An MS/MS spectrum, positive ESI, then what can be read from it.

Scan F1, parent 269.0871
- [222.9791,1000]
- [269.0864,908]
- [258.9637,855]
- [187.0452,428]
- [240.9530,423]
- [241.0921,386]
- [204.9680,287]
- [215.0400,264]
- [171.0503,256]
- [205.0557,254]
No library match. No formula scored well. Losses from the precursor: CO to 241.0921. Observed at 0.6 min.

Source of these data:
Source given for the study: environmental samples
MS platform: Q Exactive
Study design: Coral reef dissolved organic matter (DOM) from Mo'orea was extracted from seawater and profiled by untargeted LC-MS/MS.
Method: Q Exactive LC-MS/MS, PPL extract
Material: seawater DOM (PPL extract)
Setting: coral reef, Mo'orea
Data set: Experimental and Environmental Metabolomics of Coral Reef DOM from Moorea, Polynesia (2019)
